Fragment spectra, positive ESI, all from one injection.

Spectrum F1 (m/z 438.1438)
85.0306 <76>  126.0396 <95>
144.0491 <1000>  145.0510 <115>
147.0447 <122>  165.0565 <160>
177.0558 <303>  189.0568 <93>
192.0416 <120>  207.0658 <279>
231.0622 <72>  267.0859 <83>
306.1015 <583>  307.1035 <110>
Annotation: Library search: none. No formula scored well. Neutral losses: C5H8O4 to 306.1015. Observed at 36 s.

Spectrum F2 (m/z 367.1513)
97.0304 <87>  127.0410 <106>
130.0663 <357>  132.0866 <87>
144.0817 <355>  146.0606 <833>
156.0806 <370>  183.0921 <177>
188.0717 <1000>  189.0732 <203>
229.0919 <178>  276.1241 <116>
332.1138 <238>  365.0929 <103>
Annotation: [M+H]+ of C17H22N2O7; best candidate, uncertain: 1-beta-D-Glucopyranosyl-L-tryptophan, NC(Cc1cn(C2OC(CO)C(O)C(O)C2O)c2ccccc12)C(=O)O. Class: Nucleoside and nucleotide analogues. (p = 0.67). Observed at 52 s.
Possible structures for C17H22N2O7 [M+H]+ (probability): 1-beta-D-Glucopyranosyl-L-tryptophan, NC(Cc1cn(C2OC(CO)C(O)C(O)C2O)c2ccccc12)C(=O)O: 67%; Tryptophan 2-C-mannoside, NC(Cc1c(C2OC(CO)C(O)C(O)C2O)[nH]c2ccccc12)C(=O)O: 9%; not listed: 24%
Assigned peaks: m/z 127.0410 C6H7O3+; m/z 130.0663 C9H8N+; m/z 144.0817 C10H10N+; m/z 146.0606 C9H8NO+; m/z 183.0921 C12H11N2+; m/z 188.0717 C11H10NO2+; m/z 276.1241 C15H18NO4+ loss of C2H5NO3; m/z 332.1138 C17H18NO6+ loss of H2O + NH3

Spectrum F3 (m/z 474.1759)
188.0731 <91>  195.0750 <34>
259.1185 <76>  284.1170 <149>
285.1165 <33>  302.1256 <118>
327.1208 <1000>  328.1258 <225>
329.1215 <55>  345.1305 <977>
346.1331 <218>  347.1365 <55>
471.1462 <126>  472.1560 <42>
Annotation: [M+H]+ of C20H23N7O7, probably Folinic acid, Nc1nc(=O)c2c([nH]1)NCC(CNc1ccc(C(=O)NC(CCC(=O)O)C(=O)O)cc1)N2C=O. Class: Carboxylic acids and derivatives. (p = 0.74). Observed at 61 s.
Possible structures for C20H23N7O7 [M+H]+ (probability): Folinic acid, Nc1nc(=O)c2c([nH]1)NCC(CNc1ccc(C(=O)NC(CCC(=O)O)C(=O)O)cc1)N2C=O: 74%; CN1C(=O)c2nc(N)nc(=O)n2CC1CNc1ccc(C(=O)NC(CCC(=O)O)C(=O)O)cc1: 5%; 10-Formyltetrahydrofolate, Nc1nc2c(c(=O)[nH]1)NC(CN(C=O)c1ccc(C(=O)NC(CCC(=O)O)C(=O)O)cc1)CN2: 3%; not listed: 18%
Assigned peaks: m/z 188.0731 C11H10NO2+; m/z 329.1215 C11H17N6O6+; m/z 345.1305 C12H19N5O7+•

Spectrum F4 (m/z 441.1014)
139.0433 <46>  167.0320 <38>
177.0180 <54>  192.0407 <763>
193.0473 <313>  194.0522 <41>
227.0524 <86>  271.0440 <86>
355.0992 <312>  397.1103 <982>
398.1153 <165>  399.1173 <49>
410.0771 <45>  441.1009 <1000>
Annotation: Composition C17H22NaO12+; not identified further. A better scan would help confirm this. Observed at 81 s.

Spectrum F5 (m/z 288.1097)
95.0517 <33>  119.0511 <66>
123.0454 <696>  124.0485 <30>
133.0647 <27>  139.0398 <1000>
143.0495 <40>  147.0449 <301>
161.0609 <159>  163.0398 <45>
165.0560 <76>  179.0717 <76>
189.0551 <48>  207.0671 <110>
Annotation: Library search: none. Tentative formulas, best first: C12H18NO7+ 0.58. Assuming C12H18NO7+: assigned ions: 207.0671 C11H11O4+, 189.0551 C11H9O3+, 179.0717 C10H11O3+, 165.0560 C9H9O3+, 163.0398 C9H7O3+, 161.0609 C10H9O2+, 147.0449 C9H7O2+, 139.0398 C7H7O3+, 123.0454 C7H7O2+, 119.0511 C8H7O+. Observed at 108 s.

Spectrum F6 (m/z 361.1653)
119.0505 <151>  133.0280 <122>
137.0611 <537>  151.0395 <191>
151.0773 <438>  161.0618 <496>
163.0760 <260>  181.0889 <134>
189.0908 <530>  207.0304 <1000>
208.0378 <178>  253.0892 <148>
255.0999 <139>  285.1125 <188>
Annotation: Ion C20H25O6+, likely [M+H]+ of C20H24O6; structure open. (p = 0.84). Observed at 219 s.
Possible structures (probability): Dihydrodehydrodiconiferyl alcohol, COc1cc(C2Oc3c(OC)cc(CCCO)cc3C2CO)ccc1O as [M+H]+: 21%; COc1cc(C2Oc3c(OC)cc(C(O)C(C)O)cc3C2C)ccc1O as [M+H]+: 5%; 4,7,9,9'-Tetrahydroxy-3,3'-dimethoxy-8-O-4'-neolignan, COc1cc(C(O)C(CO)Oc2ccc(CCCO)cc2OC)ccc1O as [M+H-H2O]+: 3%; not listed: 71%
Assigned peaks: m/z 119.0505 C8H7O+; m/z 137.0611 C8H9O2+; m/z 151.0395 C8H7O3+; m/z 151.0773 C9H11O2+; m/z 161.0618 C10H9O2+; m/z 163.0760 C10H11O2+; m/z 207.0304 C10H7O5+; m/z 208.0378 C10H8O5+•; m/z 285.1125 C17H17O4+ loss of C3H8O2

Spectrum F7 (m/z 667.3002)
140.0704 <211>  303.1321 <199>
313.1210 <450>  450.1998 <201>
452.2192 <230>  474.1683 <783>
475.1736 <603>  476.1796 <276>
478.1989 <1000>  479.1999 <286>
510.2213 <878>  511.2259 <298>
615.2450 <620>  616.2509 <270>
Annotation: Ion C34H43N4O10+, likely [M+H]+ of C34H42N4O10; structure open. A better scan would help confirm this. (p = 0.79). Observed at 255 s.
Possible structures for C34H42N4O10 [M+H]+ (probability): COC(=O)C1C(=O)c2c([nH]c(CC3NC(=O)C(C)=C3CCO)c2C)C1c1[nH]c(CC2NC(=O)C(C(O)CO)=C2C)c(C)c1CCC(=O)O (in silico): 11%; not listed: 89%
Assigned peaks: m/z 140.0704 C5H8N4O+•; m/z 313.1210 C17H17N2O4+; m/z 452.2192 C25H30N3O5+; m/z 474.1683 C26H24N3O6+; m/z 475.1736 C23H27N2O9+; m/z 478.1989 C26H28N3O6+; m/z 615.2450 C33H35N4O8+ loss of CH8O2

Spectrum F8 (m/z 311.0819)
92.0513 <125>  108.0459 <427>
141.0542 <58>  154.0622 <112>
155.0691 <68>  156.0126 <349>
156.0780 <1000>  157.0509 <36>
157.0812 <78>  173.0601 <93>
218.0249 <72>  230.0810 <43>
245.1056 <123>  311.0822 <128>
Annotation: [M+H]+ of C12H14N4O4S, probably Sulfadimethoxine, COc1cc(NS(=O)(=O)c2ccc(N)cc2)nc(OC)n1. Class: Benzene and substituted derivatives. (p = 0.79). Observed at 264 s.
Possible structures for C12H14N4O4S [M+H]+ (probability): Sulfadimethoxine, COc1cc(NS(=O)(=O)c2ccc(N)cc2)nc(OC)n1: 79%; sulphamoprine, COc1cc(OC)nc(NS(=O)(=O)c2ccc(N)cc2)n1: 9%; Sulfadoxine, COc1ncnc(NS(=O)(=O)c2ccc(N)cc2)c1OC: 5%; not listed: 7%
Assigned peaks: m/z 92.0513 C6H6N+ (*c1ccc(N)cc1); m/z 108.0459 C6H6NO+; m/z 154.0622 C6H8N3O2+ (*Nc1cc(OC)nc(OC)n1); m/z 156.0126 C6H6NO2S+ (*S(=O)(=O)c1ccc(N)cc1); m/z 156.0780 C6H10N3O2+ (*Nc1cc(OC)nc(OC)n1); m/z 218.0249 C6H8N3O4S+ (*S(=O)(=O)Nc1cc(OC)nc(OC)n1); m/z 245.1056 C12H13N4O2+ loss of H2O2S; m/z 311.0822 C12H15N4O4S+ (precursor)

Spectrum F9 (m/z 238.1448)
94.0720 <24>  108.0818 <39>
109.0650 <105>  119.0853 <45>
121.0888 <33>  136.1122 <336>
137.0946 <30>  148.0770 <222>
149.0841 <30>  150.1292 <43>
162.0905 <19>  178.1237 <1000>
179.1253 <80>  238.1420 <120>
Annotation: Ion C13H20NO3+, likely [M+H]+ of C13H19NO3; structure open. (p = 0.85). Observed at 325 s.
Assigned peaks: m/z 109.0650 C7H9O+; m/z 119.0853 C9H11+; m/z 136.1122 C9H14N+; m/z 148.0770 C9H10NO+ loss of C4H10O2; m/z 150.1292 C10H16N+ loss of C3H4O3; m/z 178.1237 C11H16NO+ loss of C2H4O2

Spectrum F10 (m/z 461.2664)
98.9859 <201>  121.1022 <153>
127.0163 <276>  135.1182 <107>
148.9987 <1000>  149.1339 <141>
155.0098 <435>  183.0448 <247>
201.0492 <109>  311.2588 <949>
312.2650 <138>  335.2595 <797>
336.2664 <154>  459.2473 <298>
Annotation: Composition C23H42O7P+; not identified further. Class: Glycerophospholipids. A better scan would help confirm this. (p = 0.92). Observed at 429 s.
Assigned peaks: m/z 98.9859 H4O4P+; m/z 121.1022 C9H13+; m/z 127.0163 C2H8O4P+; m/z 135.1182 C10H15+; m/z 149.1339 C11H17+; m/z 183.0448 C12H7O2+; m/z 311.2588 C19H35O3+; m/z 335.2595 C21H35O3+; m/z 336.2664 C21H36O3+•

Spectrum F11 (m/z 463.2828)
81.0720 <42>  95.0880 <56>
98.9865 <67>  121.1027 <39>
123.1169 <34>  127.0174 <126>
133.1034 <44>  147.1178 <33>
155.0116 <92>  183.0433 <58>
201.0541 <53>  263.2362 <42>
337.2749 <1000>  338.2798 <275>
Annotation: [M+H]+ of C23H43O7P; a weak lead is CCCCCC=CCC=CCCCCCCCC(=O)OCC(O)COP(=O)(O)OCC or something close to it. Class: Glycerophospholipids. (p = 0.53). Observed at 444 s.
Possible structures for C23H43O7P [M+H]+ (probability): CCCCCC=CCC=CCCCCCCCC(=O)OCC(O)COP(=O)(O)OCC: 41%; CCCCCC=CCC=CCCCCCCCC(=O)OC(CO)COP(=O)(O)OCC (in silico): 5%; not listed: 54%
Assigned peaks: m/z 127.0174 C2H8O4P+; m/z 155.0116 C3H8O5P+; m/z 183.0433 C5H12O5P+; m/z 201.0541 C5H14O6P+; m/z 337.2749 C21H37O3+

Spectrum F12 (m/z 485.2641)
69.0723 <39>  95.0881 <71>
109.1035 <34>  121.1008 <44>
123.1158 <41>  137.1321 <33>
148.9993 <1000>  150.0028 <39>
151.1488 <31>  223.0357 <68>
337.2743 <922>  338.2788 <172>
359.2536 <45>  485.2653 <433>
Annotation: [M+Na]+ of C23H43O7P; a weak lead is CCCCCC=CCC=CCCCCCCCC(=O)OCC(O)COP(=O)(O)OCC or something close to it. Class: Glycerophospholipids. (p = 0.52). Observed at 444 s.
Possible structures for C23H43O7P [M+Na]+ (probability): CCCCCC=CCC=CCCCCCCCC(=O)OCC(O)COP(=O)(O)OCC: 35%; CCCCCC=CCC=CCCCCCCCC(=O)OCC(O)COP(=O)(OC)OC (in silico): 7%; not listed: 58%
Assigned peaks: m/z 148.9993 C2H7NaO4P+; m/z 223.0357 C5H13NaO6P+; m/z 485.2653 C23H43NaO7P+ (precursor)

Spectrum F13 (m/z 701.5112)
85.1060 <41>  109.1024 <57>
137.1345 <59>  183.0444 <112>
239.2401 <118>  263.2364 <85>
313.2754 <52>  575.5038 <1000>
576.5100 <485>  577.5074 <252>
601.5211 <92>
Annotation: [M+H]+ of C39H73O8P; a weak lead is 1-palmitoyl-2-linoleoyl-glycero-3-phosphoethanol, CCCCCC=CCC=CCCCCCCCC(=O)OC(COC(=O)CCCCCCCCCCCCCCC)COP(=O)(O)OCC or something close to it. Class: Glycerophospholipids. (p = 0.54). Observed at 455 s.
Possible structures for C39H73O8P [M+H]+ (probability): 1-palmitoyl-2-linoleoyl-glycero-3-phosphoethanol, CCCCCC=CCC=CCCCCCCCC(=O)OC(COC(=O)CCCCCCCCCCCCCCC)COP(=O)(O)OCC: 54%; CCCCCC=CCC=CCCCCCCCC(=O)OCC(COP(=O)(O)OCC)OC(=O)CCCCCCCCCCCCCCC: 13%; CCCCCC=CCC=CCCCCCCCC(=O)OC(COC(=O)C(C)CCCCCCCCCCCCC)COP(=O)(O)OCC: 3%; not listed: 30%
Assigned peaks: m/z 109.1024 C8H13+; m/z 137.1345 C10H17+; m/z 183.0444 C12H7O2+; m/z 239.2401 C16H31O+; m/z 313.2754 C19H37O3+; m/z 575.5038 C37H67O4+; m/z 601.5211 C39H69O4+ loss of H5O4P

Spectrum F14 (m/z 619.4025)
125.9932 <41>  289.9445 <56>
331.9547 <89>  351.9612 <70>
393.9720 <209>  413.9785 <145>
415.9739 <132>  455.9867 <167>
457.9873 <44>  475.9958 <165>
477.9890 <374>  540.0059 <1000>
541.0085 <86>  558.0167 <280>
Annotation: Composition C39H55O6+; not identified further. A better scan would help confirm this. Much of the strong signal is not assigned to this ion. Observed at 479 s.

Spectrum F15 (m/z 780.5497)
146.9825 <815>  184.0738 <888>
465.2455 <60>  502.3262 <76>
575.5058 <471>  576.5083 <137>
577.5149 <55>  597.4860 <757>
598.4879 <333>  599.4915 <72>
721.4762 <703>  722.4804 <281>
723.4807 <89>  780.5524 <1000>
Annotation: Tentative composition C42H80NNaO8P+. A better scan would help confirm this. (p = 0.88). Observed at 496 s.
Assigned peaks: m/z 146.9825 C2H5NaO4P+; m/z 780.5524 C42H80NNaO8P+ (precursor)

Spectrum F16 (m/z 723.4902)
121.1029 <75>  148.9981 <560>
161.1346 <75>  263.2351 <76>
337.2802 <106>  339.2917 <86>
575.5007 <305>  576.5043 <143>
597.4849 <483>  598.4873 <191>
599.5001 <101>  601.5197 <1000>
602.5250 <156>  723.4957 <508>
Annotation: Ion C39H73NaO8P+, likely [M+Na]+ of C39H73O8P; structure open. Class: Glycerophospholipids. (p = 0.83). Observed at 499 s.
Possible structures for C39H73O8P [M+Na]+ (probability): 1-palmitoyl-2-linoleoyl-glycero-3-phosphoethanol, CCCCCC=CCC=CCCCCCCCC(=O)OC(COC(=O)CCCCCCCCCCCCCCC)COP(=O)(O)OCC: 30%; CCCCCC=CCC=CCCCCCCCC(=O)OCC(COP(=O)(O)OCC)OC(=O)CCCCCCCCCCCCCCC: 10%; CCCCCCC=CCC=CCCCCCCCC(=O)OC(COC(=O)CCCCCCCCCCCCCC)COP(=O)(O)OCC: 6%; CCCCCC=CCC=CCCCCCCCC(=O)OC(COC(=O)C(C)CCCCCCCCCCCCC)COP(=O)(O)OCC: 5%; CCCCCC=CCC=CCCCCCCCCCC(=O)OC(COC(=O)CCCCCCCCCCCCC)COP(=O)(O)OCC: 3%; not listed: 46%
Assigned peaks: m/z 121.1029 C9H13+; m/z 148.9981 C2H7NaO4P+; m/z 161.1346 C12H17+; m/z 263.2351 C16H32NaO+; m/z 601.5197 C37H70NaO4+; m/z 723.4957 C39H73NaO8P+ (precursor)

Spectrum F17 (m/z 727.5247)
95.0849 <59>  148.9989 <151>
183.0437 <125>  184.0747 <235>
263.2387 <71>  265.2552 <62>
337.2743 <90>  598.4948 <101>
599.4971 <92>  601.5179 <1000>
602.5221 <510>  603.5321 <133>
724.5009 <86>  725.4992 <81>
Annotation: Ion C41H76O8P+, likely [M+H]+ of C41H75O8P; structure open. (p = 0.92). Observed at 503 s.
Possible structures for C41H75O8P [M+H]+ (probability): CCCCCC=CCC=CCCCCCCCC(=O)OC(COC(=O)CCCCCCCC=CCCCCCCCC)COP(=O)(O)OCC: 30%; CCCCCC=CCC=CCCCCCCCCCC(=O)OC(COC(=O)CCCCCCCC=CCCCCCC)COP(=O)(O)OCC: 4%; not listed: 66%
Assigned peaks: m/z 183.0437 C5H12O5P+; m/z 184.0747 C9H12O4+•; m/z 263.2387 C18H31O+; m/z 265.2552 C18H33O+; m/z 337.2743 C21H37O3+

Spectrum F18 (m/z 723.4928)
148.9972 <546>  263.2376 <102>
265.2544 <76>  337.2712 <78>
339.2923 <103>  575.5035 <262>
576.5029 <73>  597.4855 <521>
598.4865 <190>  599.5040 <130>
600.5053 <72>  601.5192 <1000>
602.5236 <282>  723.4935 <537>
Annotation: Ion C39H73NaO8P+, likely [M+Na]+ of C39H73O8P; structure open. Class: Glycerophospholipids. (p = 0.83). Observed at 506 s.
Possible structures for C39H73O8P [M+Na]+ (probability): 1-palmitoyl-2-linoleoyl-glycero-3-phosphoethanol, CCCCCC=CCC=CCCCCCCCC(=O)OC(COC(=O)CCCCCCCCCCCCCCC)COP(=O)(O)OCC: 30%; CCCCCC=CCC=CCCCCCCCC(=O)OCC(COP(=O)(O)OCC)OC(=O)CCCCCCCCCCCCCCC: 10%; CCCCCCC=CCC=CCCCCCCCC(=O)OC(COC(=O)CCCCCCCCCCCCCC)COP(=O)(O)OCC: 6%; CCCCCC=CCC=CCCCCCCCC(=O)OC(COC(=O)C(C)CCCCCCCCCCCCC)COP(=O)(O)OCC: 5%; CCCCCC=CCC=CCCCCCCCCCC(=O)OC(COC(=O)CCCCCCCCCCCCC)COP(=O)(O)OCC: 3%; not listed: 46%
Assigned peaks: m/z 265.2544 C18H33O+; m/z 339.2923 C21H39O3+; m/z 599.5040 C37H68NaO4+; m/z 601.5192 C37H70NaO4+; m/z 723.4935 C39H73NaO8P+ (precursor)

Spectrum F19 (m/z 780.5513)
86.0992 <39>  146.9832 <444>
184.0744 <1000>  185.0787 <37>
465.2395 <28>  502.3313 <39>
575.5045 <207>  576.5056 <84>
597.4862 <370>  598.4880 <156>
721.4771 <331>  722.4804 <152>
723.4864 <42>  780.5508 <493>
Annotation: Tentative composition C42H80NNaO8P+. Class: Glycerophospholipids. (p = 0.62). Observed at 528 s.
Assigned peaks: m/z 146.9832 C2H5NaO4P+

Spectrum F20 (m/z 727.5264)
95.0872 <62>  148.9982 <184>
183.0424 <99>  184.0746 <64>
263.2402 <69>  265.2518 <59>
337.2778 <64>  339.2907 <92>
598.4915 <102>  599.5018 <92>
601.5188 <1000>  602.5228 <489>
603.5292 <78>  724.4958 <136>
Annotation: Ion C41H76O8P+, likely [M+H]+ of C41H75O8P; structure open. (p = 0.92). Observed at 532 s.
Possible structures for C41H75O8P [M+H]+ (probability): CCCCCC=CCC=CCCCCCCCC(=O)OC(COC(=O)CCCCCCCC=CCCCCCCCC)COP(=O)(O)OCC: 30%; CCCCCC=CCC=CCCCCCCCCCC(=O)OC(COC(=O)CCCCCCCC=CCCCCCC)COP(=O)(O)OCC: 4%; not listed: 66%
Assigned peaks: m/z 95.0872 C7H11+; m/z 183.0424 C5H12O5P+; m/z 263.2402 C18H31O+; m/z 337.2778 C21H37O3+; m/z 339.2907 C21H39O3+

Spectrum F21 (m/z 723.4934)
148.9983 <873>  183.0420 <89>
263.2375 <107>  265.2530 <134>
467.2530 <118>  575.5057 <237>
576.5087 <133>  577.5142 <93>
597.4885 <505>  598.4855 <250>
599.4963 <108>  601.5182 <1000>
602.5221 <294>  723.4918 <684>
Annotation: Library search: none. No formula scored well. Observed at 534 s.

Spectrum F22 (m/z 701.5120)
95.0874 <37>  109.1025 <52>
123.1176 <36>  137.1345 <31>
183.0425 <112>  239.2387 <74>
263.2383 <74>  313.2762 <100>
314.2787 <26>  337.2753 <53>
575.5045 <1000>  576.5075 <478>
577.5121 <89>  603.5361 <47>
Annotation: [M+H]+ of C39H73O8P; a weak lead is 1-palmitoyl-2-linoleoyl-glycero-3-phosphoethanol, CCCCCC=CCC=CCCCCCCCC(=O)OC(COC(=O)CCCCCCCCCCCCCCC)COP(=O)(O)OCC or something close to it. Class: Glycerophospholipids. (p = 0.56). Observed at 551 s.
Possible structures for C39H73O8P [M+H]+ (probability): 1-palmitoyl-2-linoleoyl-glycero-3-phosphoethanol, CCCCCC=CCC=CCCCCCCCC(=O)OC(COC(=O)CCCCCCCCCCCCCCC)COP(=O)(O)OCC: 56%; CCCCCC=CCC=CCCCCCCCC(=O)OCC(COP(=O)(O)OCC)OC(=O)CCCCCCCCCCCCCCC: 13%; CCCCCC=CCC=CCCCCCCCC(=O)OC(COC(=O)C(C)CCCCCCCCCCCCC)COP(=O)(O)OCC: 3%; not listed: 28%
Assigned peaks: m/z 109.1025 C8H13+; m/z 183.0425 C5H12O5P+; m/z 239.2387 C16H31O+; m/z 263.2383 C18H31O+; m/z 313.2762 C19H37O3+; m/z 337.2753 C21H37O3+; m/z 575.5045 C37H67O4+; m/z 603.5361 C39H71O4+ loss of H3PO4

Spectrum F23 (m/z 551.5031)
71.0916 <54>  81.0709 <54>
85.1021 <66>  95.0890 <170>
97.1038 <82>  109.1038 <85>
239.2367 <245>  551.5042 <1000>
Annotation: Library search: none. No formula scored well. Small ions: 85.1021 C6H13+, 81.0709 C6H9+. Observed at 551 s.

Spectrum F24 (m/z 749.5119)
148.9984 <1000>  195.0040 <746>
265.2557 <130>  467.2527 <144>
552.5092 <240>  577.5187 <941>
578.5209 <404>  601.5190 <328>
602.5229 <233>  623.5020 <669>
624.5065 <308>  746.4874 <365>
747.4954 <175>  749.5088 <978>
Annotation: Ion C41H75NaO8P+, likely [M+Na]+ of C41H75O8P; structure open. (p = 0.78). Observed at 552 s.
Possible structures for C41H75O8P [M+Na]+ (probability): CCCCCC=CCC=CCCCCCCCC(=O)OC(COC(=O)CCCCCCCC=CCCCCCCCC)COP(=O)(O)OCC: 30%; CCC=CCC=CCC=CCCCCCCCCCC(=O)OC(COC(=O)CCCCCCCCCCCCCCC)COP(=O)(O)OCC: 17%; not listed: 53%
Assigned peaks: m/z 148.9984 C2H7NaO4P+; m/z 195.0040 C3H9NaO6P+; m/z 265.2557 C18H33O+; m/z 749.5088 C41H75NaO8P+ (precursor)

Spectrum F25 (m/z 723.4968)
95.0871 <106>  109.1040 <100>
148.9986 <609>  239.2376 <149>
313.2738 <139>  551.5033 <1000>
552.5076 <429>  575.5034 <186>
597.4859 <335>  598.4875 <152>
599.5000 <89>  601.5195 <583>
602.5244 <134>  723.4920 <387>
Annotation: Ion C41H72O8P+, likely [M+H]+ of C41H71O8P; structure open. A better scan would help confirm this. (p = 0.89). Observed at 561 s.
Possible structures for C41H71O8P [M+H]+ (probability): CCC=CCC=CCC=CCCCCCCCC(=O)OC(COC(=O)CCCCCCCC=CCC=CCCCCC)COP(=O)(O)OCC: 38%; not listed: 62%
Assigned peaks: m/z 95.0871 C7H11+; m/z 239.2376 C16H31O+; m/z 313.2738 C19H37O3+

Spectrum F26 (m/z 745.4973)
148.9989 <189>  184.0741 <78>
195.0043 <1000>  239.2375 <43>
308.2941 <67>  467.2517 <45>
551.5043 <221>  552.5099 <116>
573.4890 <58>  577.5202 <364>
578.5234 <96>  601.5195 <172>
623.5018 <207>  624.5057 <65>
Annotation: Tentative composition C38H75NaO10P+. Observed at 563 s.
Assigned peaks: m/z 148.9989 C2H7NaO4P+; m/z 195.0043 C3H9NaO6P+; m/z 239.2375 C16H31O+; m/z 601.5195 C37H70NaO4+; m/z 623.5018 C34H72O7P+

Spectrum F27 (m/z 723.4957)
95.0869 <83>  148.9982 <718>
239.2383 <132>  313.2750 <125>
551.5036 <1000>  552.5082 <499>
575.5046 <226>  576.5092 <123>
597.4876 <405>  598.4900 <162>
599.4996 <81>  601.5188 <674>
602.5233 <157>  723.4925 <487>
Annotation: Ion C41H72O8P+, likely [M+H]+ of C41H71O8P; structure open. A better scan would help confirm this. (p = 0.89). Observed at 566 s.
Possible structures for C41H71O8P [M+H]+ (probability): CCC=CCC=CCC=CCCCCCCCC(=O)OC(COC(=O)CCCCCCCC=CCC=CCCCCC)COP(=O)(O)OCC: 38%; not listed: 62%
Assigned peaks: m/z 95.0869 C7H11+; m/z 239.2383 C16H31O+; m/z 313.2750 C19H37O3+; m/z 551.5036 C35H67O4+; m/z 575.5046 C37H67O4+

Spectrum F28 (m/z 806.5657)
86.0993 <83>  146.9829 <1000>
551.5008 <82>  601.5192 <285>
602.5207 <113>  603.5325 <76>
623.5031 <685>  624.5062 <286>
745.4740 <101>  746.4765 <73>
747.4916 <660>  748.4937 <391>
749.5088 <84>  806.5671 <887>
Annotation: Tentative composition C44H82NNaO8P+. Class: Glycerophospholipids. (p = 0.74). Observed at 573 s.
Assigned peaks: m/z 146.9829 C2H5NaO4P+; m/z 748.4937 C40H72NNaO8P+ loss of C4H10; m/z 806.5671 C44H82NNaO8P+ (precursor)

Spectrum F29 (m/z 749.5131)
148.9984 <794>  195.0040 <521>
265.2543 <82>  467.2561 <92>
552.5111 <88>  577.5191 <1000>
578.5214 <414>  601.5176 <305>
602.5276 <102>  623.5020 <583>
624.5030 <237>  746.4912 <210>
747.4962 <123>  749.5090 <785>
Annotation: Ion C41H75NaO8P+, likely [M+Na]+ of C41H75O8P; structure open. (p = 0.77). Observed at 579 s.
Possible structures for C41H75O8P [M+Na]+ (probability): CCCCCC=CCC=CCCCCCCCC(=O)OC(COC(=O)CCCCCCCC=CCCCCCCCC)COP(=O)(O)OCC: 30%; CCC=CCC=CCC=CCCCCCCCCCC(=O)OC(COC(=O)CCCCCCCCCCCCCCC)COP(=O)(O)OCC: 17%; not listed: 53%
Assigned peaks: m/z 148.9984 C2H7NaO4P+; m/z 195.0040 C3H9NaO6P+; m/z 265.2543 C18H33O+; m/z 749.5090 C41H75NaO8P+ (precursor)

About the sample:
Source given for the study: food metagenome
Instrument: maXis
Food category: food_source_plant
Material: Persimmon_raw
Extract: ethanol-water (19:1)
Method: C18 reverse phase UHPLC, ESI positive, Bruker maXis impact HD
Setting: solid material, frozen
Title: GFOP - Food - Beverage - Data set 1
MassIVE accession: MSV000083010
